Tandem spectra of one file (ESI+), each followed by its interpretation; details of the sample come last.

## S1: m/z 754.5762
184.0745	20
363.2901	100	C23H39O3+
392.2935	52
605.5523	999	C39H73O4+ loss of C4H8NO3P
613.5564	330	C41H73O3+ loss of C2H8NO4P
746.5804	97
754.5761	698	C43H81NO7P+ (precursor)
Best ion formula, uncertain: C43H81NO7P+. Estimated probability 0.65. Eluted at 7.3 min.

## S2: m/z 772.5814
184.0739	421	C5H15NO4P+
339.2908	134	C21H39O3+
625.5203	896
713.4545	45
766.5656	723
772.5816	999	C43H83NO8P+ (precursor)
Ion C43H83NO8P+, likely [M+H]+ of C43H82NO8P; structure open. A better scan would help confirm this. Estimated probability 0.74. Eluted at 6.5 min.

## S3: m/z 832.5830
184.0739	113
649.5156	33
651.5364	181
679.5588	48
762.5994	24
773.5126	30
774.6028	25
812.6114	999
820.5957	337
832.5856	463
Best ion formula, uncertain: C46H84NNaO8P+. A better scan would help confirm this. Much of the strong signal is not assigned to this ion. Eluted at 6.8 min.

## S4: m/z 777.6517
184.0737	307	C5H15NO4P+
388.2925	27
636.5424	46
651.5357	999	C36H76O7P+ loss of C7H14N2
653.5435	311
719.5784	112
777.6440	949	C43H90N2O7P+ (precursor)
A weak lead: PC O-35:1, C43H86NO7P, [M+NH4]+. A better scan would help confirm this. Estimated probability 0.69. Eluted at 6.8 min.

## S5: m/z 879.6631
184.0752	28
651.5355	999
673.5178	59
771.4985	42
774.5438	82
792.5578	338	C45H79NO8P+ loss of C5H13N
814.5385	318
814.6132	152	C49H85NO6P+ loss of CH7NO2
875.6291	198
879.6552	178	C50H92N2O8P+ (precursor)
Best ion formula, uncertain: C50H92N2O8P+. Estimated probability 0.66. Eluted at 6.8 min.

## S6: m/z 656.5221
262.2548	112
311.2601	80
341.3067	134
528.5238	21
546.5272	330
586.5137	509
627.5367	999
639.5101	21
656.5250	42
Likely inorganic or metal-containing ion. Estimated probability 0.80. Eluted at 6.9 min.

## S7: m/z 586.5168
250.2536	79	C17H32N+
262.2542	928	C18H32N+
280.2644	126	C18H34NO+
284.3005	22
516.5128	30
528.5146	81
546.5266	999
586.5184	589	C36H69NNaO3+ (precursor)
A weak lead: Cer 36:2;O2, C36H69NO3, [M+Na]+. Estimated probability 0.54. Eluted at 6.9 min.

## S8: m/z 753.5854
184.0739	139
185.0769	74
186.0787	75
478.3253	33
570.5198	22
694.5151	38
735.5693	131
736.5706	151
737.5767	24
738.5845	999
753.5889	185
Best ion formula, uncertain: C41H83N2NaO6P+. A better scan would help confirm this. Eluted at 6.4 min.

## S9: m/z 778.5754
307.3009	25
337.2762	35
387.2908	458	C25H39O3+
392.2943	278
415.3234	25
510.3010	45	C27H45NO6P+
579.5403	39
637.5562	999	C43H73O3+ loss of C2H8NO4P
728.5634	82	C41H79NO7P+ loss of C4H2
760.5634	27
776.0940	25
778.5764	941	C45H81NO7P+ (precursor)
A weak lead: PE O-40:6, C45H80NO7P, [M+H]+. Estimated probability 0.54. Eluted at 7.2 min.

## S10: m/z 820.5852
184.0735	216	C5H15NO4P+
385.2752	6
649.5217	27
806.5720	120	C46H81NO8P+ loss of CH2
817.9680	10
820.5850	999	C47H83NO8P+ (precursor)
Best ion formula, uncertain: C47H83NO8P+. Class: Glycerophospholipids. Estimated probability 0.81. Eluted at 6.3 min.

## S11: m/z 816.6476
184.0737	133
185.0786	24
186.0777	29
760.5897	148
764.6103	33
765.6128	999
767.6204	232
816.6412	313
Best ion formula, uncertain: C46H91NO8P+. Eluted at 7.1 min.

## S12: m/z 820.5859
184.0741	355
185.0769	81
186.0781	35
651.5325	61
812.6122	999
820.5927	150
Ion formula C47H83NO8P+; adduct and structure open. Much of the strong signal is not assigned to this ion. Eluted at 6.8 min.

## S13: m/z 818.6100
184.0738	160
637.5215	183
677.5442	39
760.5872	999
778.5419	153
Best ion formula, uncertain: C48H85NO7P+. A better scan would help confirm this. Much of the strong signal is not assigned to this ion. Eluted at 6.6 min.

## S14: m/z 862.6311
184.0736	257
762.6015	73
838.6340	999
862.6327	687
Best ion formula, uncertain: C50H89NO8P+. Eluted at 7.1 min.

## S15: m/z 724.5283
203.1797	27	C15H23+
266.2861	23	C18H36N+
269.2265	21
279.2696	28	C19H35O+
361.2743	563	C23H37O3+
364.2623	339
438.2973	16
484.2837	59	C25H43NO6P+
583.5096	220	C39H67O3+ loss of C2H8NO4P
706.5200	33	C41H73NO6P+ loss of H2O
722.2215	12
724.5286	999	C41H75NO7P+ (precursor)
A weak lead: PE O-36:5, C41H74NO7P, [M+H]+. Estimated probability 0.59. Eluted at 6.6 min.

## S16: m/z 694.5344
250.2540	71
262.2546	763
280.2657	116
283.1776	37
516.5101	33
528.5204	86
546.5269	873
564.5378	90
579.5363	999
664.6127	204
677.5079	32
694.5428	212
Tentative formulas, best first: C39H72N3O7+ 0.24. Eluted at 6.9 min.

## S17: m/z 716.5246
184.0739	346	C5H15NO4P+
575.5041	999	C37H67O4+ loss of C2H8NO4P
579.5379	29
Best ion formula, uncertain: C39H75NO8P+. Class: Glycerophospholipids. Estimated probability 0.87. Eluted at 6.3 min.

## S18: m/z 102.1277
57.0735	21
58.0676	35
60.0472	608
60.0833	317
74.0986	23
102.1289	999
Best ion formula, uncertain: C6H16N+. Eluted at 7.3 min.

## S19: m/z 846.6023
184.0736	316	C5H15NO4P+
607.5566	30
651.5311	537
734.5715	961
786.4791	36
792.5890	999	C46H83NO7P+ loss of C3H2O
846.6046	166	C49H85NO8P+ (precursor)
Ion C49H85NO8P+, likely [M+H-H2O]+ of C49H86NO9P; structure open. Estimated probability 0.72. Eluted at 6.5 min.

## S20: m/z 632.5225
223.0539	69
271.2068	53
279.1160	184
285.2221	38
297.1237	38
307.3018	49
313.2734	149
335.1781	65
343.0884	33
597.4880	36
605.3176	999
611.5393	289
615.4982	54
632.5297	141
Ion formula C39H70NO5+; adduct and structure open. A better scan would help confirm this. Much of the strong signal is not assigned to this ion. Eluted at 7.2 min.

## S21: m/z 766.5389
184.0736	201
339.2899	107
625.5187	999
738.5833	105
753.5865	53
Ion formula C43H77NO8P+; adduct and structure open. Eluted at 6.4 min.

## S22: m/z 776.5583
184.0744	157	C5H15NO4P+
341.3089	37
342.3098	62
343.3112	28
385.2755	30
413.3065	33
627.5310	125
628.5392	117
629.5448	999
635.5389	31
718.5798	27
770.5835	883
Best ion formula, uncertain: C45H79NO7P+. Class: Glycerophospholipids. Estimated probability 0.84. Eluted at 7.0 min.

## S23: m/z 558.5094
252.2675	101	C17H34N+
264.2688	989	C18H34N+
282.2807	129	C18H36NO+
284.2965	22
285.2429	63	C17H33O3+
313.2743	66	C19H37O3+
518.5312	29
523.4715	164	C33H63O4+ loss of H2O + NH3
530.5302	93
535.3322	24
548.5394	999
558.5097	35	C33H68NO5+ (precursor)
Ion formula C33H68NO5+; adduct and structure open. Class: Glycerolipids. A better scan would help confirm this. Estimated probability 0.97. Eluted at 7.3 min.

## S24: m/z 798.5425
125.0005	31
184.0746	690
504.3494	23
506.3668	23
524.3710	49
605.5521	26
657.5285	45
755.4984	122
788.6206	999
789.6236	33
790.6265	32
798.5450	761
Ion formula C45H78NNaO7P+; adduct and structure open. Another ion of the same compound would help confirm this. Eluted at 7.1 min.

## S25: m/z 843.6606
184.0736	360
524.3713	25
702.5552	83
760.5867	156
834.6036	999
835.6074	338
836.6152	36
Best ion formula, uncertain: C47H92N2O8P+. A better scan would help confirm this. Much of the strong signal is not assigned to this ion. Eluted at 6.6 min.

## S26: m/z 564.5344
250.2534	77	C17H32N+
262.2538	678	C18H32N+
280.2646	123	C18H34NO+
284.2945	23
429.3752	31
516.5158	44	C35H66NO+ loss of CH4O2
528.5161	146	C36H66NO+ loss of 2 H2O
546.5263	999	C36H68NO2+ loss of H2O
564.5375	302	C36H70NO3+ (precursor)
A weak lead: Cer 36:2;O2, C36H69NO3, [M+H]+. Estimated probability 0.58. Eluted at 6.9 min.

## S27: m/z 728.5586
253.2537	31
296.2966	24
327.2914	25
337.2749	244	C21H37O3+
339.2902	42	C21H39O3+
365.3048	34
390.2776	21
392.2939	128
579.5370	999	C37H71O4+ loss of C4H8NO3P
587.5418	88	C39H71O3+ loss of C2H8NO4P
728.5617	637	C41H79NO7P+ (precursor)
A weak lead: PE O-36:3, C41H78NO7P, [M+H]+. Estimated probability 0.50. Eluted at 7.2 min.

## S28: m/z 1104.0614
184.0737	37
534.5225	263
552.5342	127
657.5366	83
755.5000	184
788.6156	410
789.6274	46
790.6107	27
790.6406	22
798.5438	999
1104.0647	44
Best ion formula, uncertain: C70H139N2O6+. Much of the strong signal is not assigned to this ion. Eluted at 7.1 min.

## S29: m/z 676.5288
279.2710	23
283.2646	111	C18H35O2+
285.2433	65	C17H33O3+
301.1415	58	C11H26O7P+
311.2957	136	C20H39O2+
313.2752	510	C19H37O3+
364.2630	256
392.2918	47	C20H43NO4P+
436.2842	32	C21H43NO6P+
535.5103	149	C35H67O3+ loss of C2H8NO4P
621.3110	56
622.5895	92
638.6100	719
676.5296	999	C37H75NO7P+ (precursor)
Ion formula C37H75NO7P+; adduct and structure open. Class: Glycerophospholipids. Estimated probability 0.94. Eluted at 7.0 min.

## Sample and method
Species: Mus musculus
Run details: method: QTOF positive mode; time: 1 year old; sex: female; material: retinal tissue
Title: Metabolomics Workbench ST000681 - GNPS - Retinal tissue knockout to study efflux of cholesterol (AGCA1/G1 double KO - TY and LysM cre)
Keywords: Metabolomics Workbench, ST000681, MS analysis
